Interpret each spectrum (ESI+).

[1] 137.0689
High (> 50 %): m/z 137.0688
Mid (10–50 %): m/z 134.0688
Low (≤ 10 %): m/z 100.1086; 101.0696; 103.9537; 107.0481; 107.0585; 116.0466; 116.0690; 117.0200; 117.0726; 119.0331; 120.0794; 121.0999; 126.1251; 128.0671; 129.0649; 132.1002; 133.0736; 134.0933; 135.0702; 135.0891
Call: By mass alone: 101.0696 C4H9N2O+. Formula: undetermined. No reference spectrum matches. tR 3.6 min. CE 8.5.

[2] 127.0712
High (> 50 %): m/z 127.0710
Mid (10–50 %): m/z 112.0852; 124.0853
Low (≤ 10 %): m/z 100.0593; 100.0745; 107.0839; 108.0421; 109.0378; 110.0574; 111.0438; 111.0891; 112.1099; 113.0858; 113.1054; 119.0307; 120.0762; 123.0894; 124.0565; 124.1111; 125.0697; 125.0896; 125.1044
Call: Formula: undetermined. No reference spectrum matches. tR 3.6 min. CE 7.7.

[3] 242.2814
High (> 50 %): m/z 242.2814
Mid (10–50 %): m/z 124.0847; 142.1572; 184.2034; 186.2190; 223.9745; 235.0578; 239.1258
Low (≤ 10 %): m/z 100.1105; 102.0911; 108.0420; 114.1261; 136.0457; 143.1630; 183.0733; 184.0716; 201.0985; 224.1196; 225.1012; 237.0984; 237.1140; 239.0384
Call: Mass differences fit C4H8 to 186.2190. Fragments: 186.2190 C12H28N+, 184.2034 C12H26N+, 142.1572 C9H20N+, 114.1261 C7H16N+. Ion formula probably C16H36N+. tR 3.6 min. CE 17.

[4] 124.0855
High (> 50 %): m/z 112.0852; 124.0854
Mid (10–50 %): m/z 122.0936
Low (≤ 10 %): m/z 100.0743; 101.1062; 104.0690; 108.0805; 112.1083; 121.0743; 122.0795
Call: Ion formula probably C6H10N3+. This spectrum alone may not be enough to confirm it. tR 3.7 min. CE 7.
Candidates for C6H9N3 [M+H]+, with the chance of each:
  benzene-1,2,4-triamine, Nc1ccc(N)c(N)c1 (0.09)
  benzene-1,3,5-triamine, Nc1cc(N)cc(N)c1 (0.08)
  benzene-1,2,3-triamine, Nc1cccc(N)c1N (0.04)
  other (0.79)

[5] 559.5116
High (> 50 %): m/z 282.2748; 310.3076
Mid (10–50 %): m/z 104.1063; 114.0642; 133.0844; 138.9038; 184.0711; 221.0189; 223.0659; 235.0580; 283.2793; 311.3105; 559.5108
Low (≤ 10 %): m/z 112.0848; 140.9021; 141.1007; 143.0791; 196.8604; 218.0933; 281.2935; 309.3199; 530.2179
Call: Ion formula probably C34H68N2NaO2+. Another ion of the same compound would help confirm this. Some main peaks are unassigned, so the spectrum may be mixed. tR 3.7 min. CE 42.3.

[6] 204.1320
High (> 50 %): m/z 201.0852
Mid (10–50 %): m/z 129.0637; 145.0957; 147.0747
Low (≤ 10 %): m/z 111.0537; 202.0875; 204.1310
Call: By mass alone: 147.0747 C5H11N2O3+, 145.0957 C6H13N2O2+. Formula: undetermined. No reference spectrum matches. tR 3.7 min. CE 14.

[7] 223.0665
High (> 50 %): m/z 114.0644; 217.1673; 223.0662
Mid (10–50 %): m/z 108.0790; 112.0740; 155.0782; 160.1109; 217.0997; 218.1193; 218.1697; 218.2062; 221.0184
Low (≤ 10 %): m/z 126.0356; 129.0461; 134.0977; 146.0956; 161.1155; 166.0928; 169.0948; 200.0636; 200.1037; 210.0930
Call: By mass alone: 146.0956 C10H12N+. Formula: undetermined. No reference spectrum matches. tR 3.7 min. CE 15.

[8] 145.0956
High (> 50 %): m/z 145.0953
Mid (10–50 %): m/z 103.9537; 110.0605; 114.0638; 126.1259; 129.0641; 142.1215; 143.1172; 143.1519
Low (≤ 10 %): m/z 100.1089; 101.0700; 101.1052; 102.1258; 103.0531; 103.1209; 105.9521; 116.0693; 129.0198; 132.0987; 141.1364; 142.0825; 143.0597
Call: Mass differences fit CO2 to 101.1052. By mass alone: 129.0641 C5H9N2O2+, 116.0693 C5H10NO2+, 101.0700 C4H9N2O+. Formula: undetermined. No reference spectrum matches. tR 3.7 min. CE 9.

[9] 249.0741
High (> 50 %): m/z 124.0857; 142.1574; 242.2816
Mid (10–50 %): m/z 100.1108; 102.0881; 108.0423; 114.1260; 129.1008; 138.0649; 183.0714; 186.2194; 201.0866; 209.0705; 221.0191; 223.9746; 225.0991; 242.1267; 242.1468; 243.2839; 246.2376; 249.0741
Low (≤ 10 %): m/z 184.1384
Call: By mass alone: 138.0649 C6H8N3O+, 124.0857 C6H10N3+, 100.1108 C6H14N+. Formula: undetermined. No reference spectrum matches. tR 3.7 min. CE 17.

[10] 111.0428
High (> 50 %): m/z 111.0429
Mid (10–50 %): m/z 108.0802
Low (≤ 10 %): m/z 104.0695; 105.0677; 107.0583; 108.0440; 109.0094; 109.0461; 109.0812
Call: Ion formula probably C6H7O2+. Possibly formed in the source. tR 3.7 min. CE 6.

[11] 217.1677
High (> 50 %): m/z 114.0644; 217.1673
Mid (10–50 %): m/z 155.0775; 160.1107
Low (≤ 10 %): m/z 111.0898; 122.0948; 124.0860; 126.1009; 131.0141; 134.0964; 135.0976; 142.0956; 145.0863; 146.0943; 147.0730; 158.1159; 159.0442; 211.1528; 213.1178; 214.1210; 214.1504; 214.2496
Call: By mass alone: 160.1107 C11H14N+, 146.0943 C10H12N+, 122.0948 C8H12N+. Formula: undetermined. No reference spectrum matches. tR 3.7 min. CE 15.

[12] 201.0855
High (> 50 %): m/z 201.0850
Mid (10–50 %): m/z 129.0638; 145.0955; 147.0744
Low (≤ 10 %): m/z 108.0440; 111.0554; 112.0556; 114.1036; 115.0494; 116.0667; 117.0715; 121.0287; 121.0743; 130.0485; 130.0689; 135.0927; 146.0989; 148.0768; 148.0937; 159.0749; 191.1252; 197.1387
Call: Mass differences fit C2H2O to 159.0749. By mass alone: 159.0749 C6H11N2O3+, 147.0744 C5H11N2O3+, 145.0955 C6H13N2O2+. Formula: undetermined. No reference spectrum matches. tR 3.8 min. CE 14.

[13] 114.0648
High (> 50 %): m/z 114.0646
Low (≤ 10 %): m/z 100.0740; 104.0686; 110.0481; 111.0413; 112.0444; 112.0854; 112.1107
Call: Formula: undetermined. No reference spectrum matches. tR 3.8 min. CE 7.

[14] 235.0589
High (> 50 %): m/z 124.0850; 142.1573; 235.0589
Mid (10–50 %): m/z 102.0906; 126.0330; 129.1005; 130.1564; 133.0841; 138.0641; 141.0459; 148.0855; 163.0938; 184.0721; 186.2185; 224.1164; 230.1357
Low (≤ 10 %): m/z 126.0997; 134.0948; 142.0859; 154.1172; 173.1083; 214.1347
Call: By mass alone: 138.0641 C6H8N3O+, 124.0850 C6H10N3+, 102.0906 C5H12NO+. Formula: undetermined. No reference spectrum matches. tR 3.8 min. CE 16.

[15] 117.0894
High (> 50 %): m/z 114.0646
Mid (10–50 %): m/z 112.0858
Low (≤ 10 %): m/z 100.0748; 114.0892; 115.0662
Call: Formula: undetermined. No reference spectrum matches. tR 3.8 min. CE 6.9.

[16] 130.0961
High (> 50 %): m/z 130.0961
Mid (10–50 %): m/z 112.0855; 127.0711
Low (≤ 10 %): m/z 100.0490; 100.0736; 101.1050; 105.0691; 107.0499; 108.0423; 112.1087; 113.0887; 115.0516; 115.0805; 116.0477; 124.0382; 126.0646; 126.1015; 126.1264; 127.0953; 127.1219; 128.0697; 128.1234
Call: Mass differences fit H2O to 112.0855. Ion formula probably C5H12N3O+. tR 3.8 min. CE 8.

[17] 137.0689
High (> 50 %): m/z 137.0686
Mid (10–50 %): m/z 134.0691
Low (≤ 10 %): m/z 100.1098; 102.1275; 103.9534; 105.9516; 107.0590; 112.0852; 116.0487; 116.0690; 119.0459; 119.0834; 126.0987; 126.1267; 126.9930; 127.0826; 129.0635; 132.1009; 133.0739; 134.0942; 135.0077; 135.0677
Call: By mass alone: 107.0590 C6H7N2+. Formula: undetermined. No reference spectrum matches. tR 3.8 min. CE 8.5.

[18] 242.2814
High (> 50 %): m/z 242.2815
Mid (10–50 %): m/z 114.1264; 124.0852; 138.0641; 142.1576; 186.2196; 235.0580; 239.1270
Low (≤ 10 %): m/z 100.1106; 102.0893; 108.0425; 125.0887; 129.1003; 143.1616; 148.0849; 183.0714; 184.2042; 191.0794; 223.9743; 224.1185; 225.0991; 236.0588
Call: Mass differences fit C4H8 to 186.2196. Fragments: 186.2196 C12H28N+, 184.2042 C12H26N+, 142.1576 C9H20N+, 114.1264 C7H16N+. Ion formula probably C16H36N+. tR 3.8 min. CE 17.

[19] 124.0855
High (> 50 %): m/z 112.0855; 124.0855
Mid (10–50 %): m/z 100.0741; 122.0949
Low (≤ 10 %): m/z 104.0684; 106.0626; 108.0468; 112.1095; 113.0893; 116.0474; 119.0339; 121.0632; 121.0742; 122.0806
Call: Tentative formulas, best first: C6H10N3+ 0.25. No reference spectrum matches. tR 3.8 min. CE 7.

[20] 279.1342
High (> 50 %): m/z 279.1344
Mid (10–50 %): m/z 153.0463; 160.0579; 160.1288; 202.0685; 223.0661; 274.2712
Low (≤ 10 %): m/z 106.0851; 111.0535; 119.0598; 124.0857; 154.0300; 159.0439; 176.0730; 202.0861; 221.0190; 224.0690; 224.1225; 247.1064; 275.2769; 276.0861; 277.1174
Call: By mass alone: 124.0857 C6H10N3+, 106.0851 C4H12NO2+. Formula: undetermined. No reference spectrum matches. tR 3.8 min. CE 20.

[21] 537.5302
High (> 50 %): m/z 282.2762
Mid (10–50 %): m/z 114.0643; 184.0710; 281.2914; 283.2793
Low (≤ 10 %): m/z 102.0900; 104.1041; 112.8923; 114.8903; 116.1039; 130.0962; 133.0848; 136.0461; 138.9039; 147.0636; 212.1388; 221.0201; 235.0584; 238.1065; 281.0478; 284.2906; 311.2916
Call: Likely formula C34H68N2O2 ([M+H]+, ion C34H69N2O2+). This scan alone may not settle the call. tR 3.9 min. CE 41.
Candidates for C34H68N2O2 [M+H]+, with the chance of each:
  N-[2-(hexadecanoylamino)ethyl]hexadecanamide, CCCCCCCCCCCCCCCC(=O)NCCNC(=O)CCCCCCCCCCCCCCC (0.25)
  other (0.75)

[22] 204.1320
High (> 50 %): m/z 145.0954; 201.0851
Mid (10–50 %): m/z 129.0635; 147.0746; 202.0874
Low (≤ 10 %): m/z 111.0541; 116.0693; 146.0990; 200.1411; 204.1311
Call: By mass alone: 147.0746 C5H11N2O3+, 145.0954 C6H13N2O2+. Formula: undetermined. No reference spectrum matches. tR 3.9 min. CE 14.

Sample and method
Sample origin: Homo sapiens
MS platform: Agilent 6550 QTOF
Method: HILIC positive mode
Material: follicular fluid
Sample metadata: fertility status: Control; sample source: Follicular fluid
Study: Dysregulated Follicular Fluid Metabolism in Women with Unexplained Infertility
